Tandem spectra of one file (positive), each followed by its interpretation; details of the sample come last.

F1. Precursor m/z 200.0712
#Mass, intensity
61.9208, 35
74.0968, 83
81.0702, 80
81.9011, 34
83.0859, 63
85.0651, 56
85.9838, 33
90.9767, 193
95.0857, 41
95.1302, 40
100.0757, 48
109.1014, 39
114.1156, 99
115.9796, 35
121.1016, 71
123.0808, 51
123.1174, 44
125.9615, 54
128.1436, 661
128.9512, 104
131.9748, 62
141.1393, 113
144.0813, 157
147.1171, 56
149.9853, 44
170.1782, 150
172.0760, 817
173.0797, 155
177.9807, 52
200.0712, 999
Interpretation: Best ion formula, uncertain: C12H10NO2+. This spectrum alone may not be enough to confirm it. It comes off at 6.3 min.

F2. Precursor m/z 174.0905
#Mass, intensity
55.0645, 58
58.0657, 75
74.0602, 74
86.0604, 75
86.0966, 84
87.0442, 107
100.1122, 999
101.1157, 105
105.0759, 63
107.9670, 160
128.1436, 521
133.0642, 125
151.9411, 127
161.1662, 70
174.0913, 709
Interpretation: Small ions: 100.1122 C6H14N+, 86.0966 C5H12N+, 86.0604 C4H8NO+, 74.0602 C3H8NO+, 58.0657 C3H8N+. Formula: undetermined. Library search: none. It comes off at 6.5 min.

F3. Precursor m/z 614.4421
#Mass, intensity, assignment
81.0701, 67, C6H9+
95.0856, 56, C7H11+
109.1014, 48, C8H13+
133.1017, 44, C10H13+
135.1172, 85, C10H15+
159.1169, 81, C12H15+
175.1486, 70, C13H19+
195.1387, 54, C12H19O2+
205.1226, 98, C13H17O2+
215.1797, 67, C16H23+
221.1542, 41, C14H21O2+
275.2006, 40, C18H27O2+
321.2581, 45, C24H33+
339.2691, 149, C24H35O+
355.2640, 62, C24H35O2+
357.2791, 999, C24H37O2+
358.2826, 261, 
Interpretation: Best ion formula, uncertain: C37H60NO6+. Estimated probability 0.68. It comes off at 6.4 min.

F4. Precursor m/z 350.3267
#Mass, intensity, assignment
89.0598, 739, 
133.0863, 112, 
151.0968, 999, C6H15O4+ (C13H29N lost)
152.1002, 85, 
Interpretation: Tentatively 2-[2-(2-tridecoxyethoxy)ethoxy]ethanol, CCCCCCCCCCCCCOCCOCCOCCO or a related isomer (C19H40O4, [M+NH4]+). Estimated probability 0.50. It comes off at 6.3 min.
Possible structures for C19H40O4 [M+NH4]+ (probability): 50% 2-[2-(2-tridecoxyethoxy)ethoxy]ethanol, CCCCCCCCCCCCCOCCOCCOCCO; 9% 2-[2-(2-tridecan-2-yloxyethoxy)ethoxy]ethanol, CCCCCCCCCCCC(C)OCCOCCOCCO; 41% other

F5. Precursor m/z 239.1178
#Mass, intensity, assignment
52.9077, 20, 
55.0547, 34, C4H7+ (C11H8N2O lost)
57.0703, 35, C4H9+ (C11H6N2O lost)
58.9556, 19, 
73.0287, 49, 
83.0857, 28, 
85.8664, 23, 
89.0598, 168, 
90.9767, 288, 
91.8900, 59, 
97.1016, 23, 
100.1122, 74, 
114.9050, 24, 
118.0652, 71, C8H8N+ (C7H7NO lost)
121.1011, 34, 
123.0806, 138, C8H11O+ (C7H4N2 lost)
133.0861, 37, 
135.1172, 54, 
146.0604, 266, C9H8NO+ (C6H7N lost)
147.0683, 252, C9H9NO+•
148.0712, 26, 
153.8575, 26, 
160.0764, 32, C10H10NO+ (C5H5N lost)
167.1542, 45, 
182.1868, 21, 
195.1230, 36, 
198.0920, 80, C13H12NO+ (C2H3N lost)
199.0947, 25, 
201.8112, 26, 
211.1232, 34, C14H15N2+ (CO lost)
215.8569, 24, 
224.0941, 62, C14H12N2O+•
239.1179, 999, C15H15N2O+ (precursor)
Interpretation: Best ion formula, uncertain: C15H15N2O+. This spectrum alone may not be enough to confirm it. Estimated probability 0.84. It comes off at 6.4 min.

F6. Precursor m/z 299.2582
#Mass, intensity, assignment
57.0704, 216, C4H9+
67.0547, 100, C5H7+
68.0580, 49, 
69.0702, 106, C5H9+
71.0858, 214, C5H11+
80.9480, 102, 
81.0701, 215, C6H9+
82.9451, 114, 
83.0857, 182, C6H11+
89.0599, 219, 
90.9767, 137, 
95.0856, 127, C7H11+
96.9219, 71, 
97.0652, 64, C6H9O+
97.1013, 143, C7H13+
103.0391, 54, C4H7O3+ (C14H28 lost)
107.0857, 89, C8H11+ (C10H24O3 lost)
109.1014, 89, C8H13+ (C10H22O3 lost)
111.1170, 93, C8H15+ (C10H20O3 lost)
121.1015, 73, C9H13+ (C9H22O3 lost)
123.1171, 84, C9H15+ (C9H20O3 lost)
133.0861, 125, 
139.1130, 56, C9H15O+ (C9H20O2 lost)
141.1278, 153, C9H17O+ (C9H18O2 lost)
161.1332, 51, C12H17+ (C6H18O3 lost)
162.9979, 97, 
184.8895, 999, 
185.8894, 69, 
281.6997, 50, 
283.1751, 83, 
Interpretation: Composition C18H35O3+; not identified further. Estimated probability 1.00. It comes off at 6.3 min.

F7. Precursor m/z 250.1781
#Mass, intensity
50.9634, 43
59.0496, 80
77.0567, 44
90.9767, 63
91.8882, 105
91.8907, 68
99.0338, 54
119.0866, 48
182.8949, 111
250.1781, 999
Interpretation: Composition C13H25NNaO2+; not identified further. This ion alone may not settle the call. It comes off at 6.4 min.

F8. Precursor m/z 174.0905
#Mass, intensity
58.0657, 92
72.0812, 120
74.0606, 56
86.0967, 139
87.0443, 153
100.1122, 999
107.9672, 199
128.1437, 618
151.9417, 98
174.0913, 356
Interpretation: Small ions: 100.1122 C6H14N+, 86.0967 C5H12N+, 74.0606 C3H8NO+, 72.0812 C4H10N+, 58.0657 C3H8N+. Formula: undetermined. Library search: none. It comes off at 6.3 min.

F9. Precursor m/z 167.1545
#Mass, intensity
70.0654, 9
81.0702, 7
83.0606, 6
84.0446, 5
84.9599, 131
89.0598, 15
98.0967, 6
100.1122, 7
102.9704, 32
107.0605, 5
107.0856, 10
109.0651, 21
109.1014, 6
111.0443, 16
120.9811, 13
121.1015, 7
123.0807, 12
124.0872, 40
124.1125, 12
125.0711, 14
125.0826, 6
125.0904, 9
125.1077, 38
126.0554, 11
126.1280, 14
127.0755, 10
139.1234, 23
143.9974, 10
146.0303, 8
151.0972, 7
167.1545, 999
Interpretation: Best ion formula, uncertain: C10H19N2+. This spectrum alone may not be enough to confirm it. It comes off at 6.4 min.

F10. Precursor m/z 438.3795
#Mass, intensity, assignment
51.0629, 60, 
57.0704, 94, C4H9+
71.0859, 79, C5H11+
81.0701, 87, C6H9+
83.0769, 67, 
89.0598, 999, 
90.9768, 196, 
95.0856, 235, C7H11+
109.1014, 121, C8H13+
119.0860, 70, C9H11+
123.1174, 107, C9H15+
133.0864, 614, 
135.1172, 80, C10H15+
135.8539, 64, 
153.0382, 64, 
167.0881, 83, 
177.1122, 86, 
184.8897, 97, 
195.1231, 74, C8H19O5+
212.0040, 69, 
227.1307, 77, 
239.1489, 584, C10H23O6+ (C13H29N lost)
251.3110, 75, 
Interpretation: Likely formula C23H48O6 ([M+NH4]+, ion C23H52NO6+). Likely class: Organooxygen compounds. Estimated probability 0.85. It comes off at 6.4 min.
Possible structures for C23H48O6 [M+NH4]+ (probability): 13% 2-[2-[2-[2-(2-tridecoxyethoxy)ethoxy]ethoxy]ethoxy]ethanol, CCCCCCCCCCCCCOCCOCCOCCOCCOCCO; 8% CCCCCCCCCCCC(C)OCCOCCOCCOCCOCCO (in silico); 3% CCCCCCCC(CCCCC)OCCOCCOCCOCCOCCO; 76% other

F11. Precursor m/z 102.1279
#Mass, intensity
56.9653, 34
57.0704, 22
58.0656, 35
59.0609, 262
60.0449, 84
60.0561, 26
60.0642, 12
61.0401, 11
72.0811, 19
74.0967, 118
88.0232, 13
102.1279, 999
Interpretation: Composition C6H16N+; not identified further. It comes off at 6.4 min.

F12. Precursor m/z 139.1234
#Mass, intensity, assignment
55.0548, 8, C4H7+ (C4H8N2 lost)
57.9353, 17, 
70.0655, 45, C4H8N+ (C4H7N lost)
72.0811, 11, C4H10N+ (C4H5N lost)
72.9374, 15, 
74.0967, 190, C4H12N+ (C4H3N lost)
81.0700, 14, C6H9+ (C2H6N2 lost)
84.0809, 9, C5H10N+ (C3H5N lost)
85.0285, 10, 
93.0699, 9, C7H9+ (CH6N2 lost)
95.0856, 10, C7H11+ (CH4N2 lost)
96.0808, 16, C6H10N+ (C2H5N lost)
97.0761, 63, C5H9N2+ (C3H6 lost)
98.0601, 16, 
98.0714, 34, 
98.0965, 107, C6H12N+ (C2H3N lost)
98.9614, 38, 
99.0554, 10, 
111.0555, 14, 
111.0919, 75, C6H11N2+ (C2H4 lost)
113.9639, 38, 
115.9642, 8, 
116.9721, 192, 
121.0399, 57, 
122.0602, 9, 
122.0716, 12, 
122.0968, 11, C8H12N+ (NH3 lost)
124.1000, 10, 
124.1124, 18, 
131.9748, 11, 
139.1234, 999, C8H15N2+ (precursor)
Interpretation: Best ion formula, uncertain: C8H15N2+. A better scan would help confirm this. Estimated probability 0.86. It comes off at 6.3 min.

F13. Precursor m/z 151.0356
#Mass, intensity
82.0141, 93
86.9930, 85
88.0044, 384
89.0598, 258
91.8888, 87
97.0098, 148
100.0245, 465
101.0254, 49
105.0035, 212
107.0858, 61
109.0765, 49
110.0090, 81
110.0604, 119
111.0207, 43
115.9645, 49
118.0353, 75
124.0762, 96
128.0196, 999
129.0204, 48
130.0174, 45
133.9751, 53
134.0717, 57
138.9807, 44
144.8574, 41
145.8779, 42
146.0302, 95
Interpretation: Probably not a sample metabolite as such: magnesium adduct ion, MgC5H7N2O2+. A better scan would help confirm this. Estimated probability 0.80. It comes off at 6.3 min.

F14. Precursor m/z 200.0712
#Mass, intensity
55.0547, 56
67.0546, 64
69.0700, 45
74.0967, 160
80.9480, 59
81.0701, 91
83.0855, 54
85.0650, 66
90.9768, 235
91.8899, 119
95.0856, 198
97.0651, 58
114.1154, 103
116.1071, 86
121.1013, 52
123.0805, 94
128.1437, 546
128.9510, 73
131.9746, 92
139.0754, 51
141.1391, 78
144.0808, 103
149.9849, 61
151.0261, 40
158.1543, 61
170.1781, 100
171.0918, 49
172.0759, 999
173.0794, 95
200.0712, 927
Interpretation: Best ion formula, uncertain: C12H10NO2+. This spectrum alone may not be enough to confirm it. It comes off at 6.4 min.

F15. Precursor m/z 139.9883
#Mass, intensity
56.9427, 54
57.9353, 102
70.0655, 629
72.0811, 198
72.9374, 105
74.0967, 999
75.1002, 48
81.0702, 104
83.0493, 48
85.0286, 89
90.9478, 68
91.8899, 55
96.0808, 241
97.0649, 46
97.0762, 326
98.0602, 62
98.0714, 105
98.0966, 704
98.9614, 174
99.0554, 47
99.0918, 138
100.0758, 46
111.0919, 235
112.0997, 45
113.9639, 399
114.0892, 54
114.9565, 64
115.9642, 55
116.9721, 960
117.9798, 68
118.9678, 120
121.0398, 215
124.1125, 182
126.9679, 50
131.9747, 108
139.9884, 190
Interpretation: Likely inorganic or metal-containing ion. A better scan would help confirm this. Estimated probability 0.78. It comes off at 6.3 min.

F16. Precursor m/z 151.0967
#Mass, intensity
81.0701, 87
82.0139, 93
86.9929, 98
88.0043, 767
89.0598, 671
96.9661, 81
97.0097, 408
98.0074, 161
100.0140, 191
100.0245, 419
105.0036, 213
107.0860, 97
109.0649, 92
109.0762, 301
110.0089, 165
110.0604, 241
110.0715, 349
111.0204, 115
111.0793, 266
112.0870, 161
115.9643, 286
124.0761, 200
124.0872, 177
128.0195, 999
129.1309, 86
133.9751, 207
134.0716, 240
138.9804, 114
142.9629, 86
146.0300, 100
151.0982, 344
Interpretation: Composition C6H15O4+; not identified further. Much of the strong signal is not assigned to this ion. It comes off at 6.5 min.

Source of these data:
Source: Homo sapiens
Instrument: Q Exactive
Preparation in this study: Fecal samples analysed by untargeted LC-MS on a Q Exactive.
Material: feces
Clinical group: inflammatory bowel disease
Study: IBD Stool Samples Metabolomics
Keywords: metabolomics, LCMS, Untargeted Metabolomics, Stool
